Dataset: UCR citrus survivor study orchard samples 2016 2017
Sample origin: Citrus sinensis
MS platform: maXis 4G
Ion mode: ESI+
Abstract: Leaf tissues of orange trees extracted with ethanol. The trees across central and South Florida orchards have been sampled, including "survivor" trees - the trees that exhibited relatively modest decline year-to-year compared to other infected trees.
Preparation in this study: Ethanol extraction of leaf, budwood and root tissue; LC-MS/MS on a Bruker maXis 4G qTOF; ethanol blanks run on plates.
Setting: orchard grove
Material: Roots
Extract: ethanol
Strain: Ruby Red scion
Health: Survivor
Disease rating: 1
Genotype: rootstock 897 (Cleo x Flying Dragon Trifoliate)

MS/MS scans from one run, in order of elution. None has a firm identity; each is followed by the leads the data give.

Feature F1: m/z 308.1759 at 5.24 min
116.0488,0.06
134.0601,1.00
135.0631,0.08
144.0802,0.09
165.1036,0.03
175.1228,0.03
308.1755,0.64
Likely Evodiamide, CNc1ccccc1C(=O)N(C)CCc1c[nH]c2ccccc12 (C19H21N3O, [M+H]+). (p = 0.74).
Possible structures for C19H21N3O [M+H]+ (probability): Evodiamide, CNc1ccccc1C(=O)N(C)CCc1c[nH]c2ccccc12 74%; other 26%
Annotated peaks: 308.1755 precursor; 144.0802 C10H10N+ from *CCc1c[nH]c2ccccc12; 134.0601 C8H8NO+ from *C(=O)c1ccccc1NC; 116.0488 C8H6N+ from *c1c[nH]c2ccccc12

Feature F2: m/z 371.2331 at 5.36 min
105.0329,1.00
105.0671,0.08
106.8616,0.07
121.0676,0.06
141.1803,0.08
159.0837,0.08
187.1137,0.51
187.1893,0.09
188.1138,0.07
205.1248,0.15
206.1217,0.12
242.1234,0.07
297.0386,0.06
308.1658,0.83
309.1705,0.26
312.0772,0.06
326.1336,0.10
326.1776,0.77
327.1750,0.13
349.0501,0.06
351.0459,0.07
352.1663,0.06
Tentative composition C22H31N2O3+. This scan alone may not settle the call. (p = 0.80).
Annotated peaks: 308.1658 C20H22NO2+ loss of C2H9NO; 105.0671 C3H9N2O2+; 105.0329 C7H5O+

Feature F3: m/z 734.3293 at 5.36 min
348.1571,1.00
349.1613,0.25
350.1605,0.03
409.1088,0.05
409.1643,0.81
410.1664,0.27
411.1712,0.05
Ranked ion formulas (unconfirmed): C44H48NO9+, score 0.09.
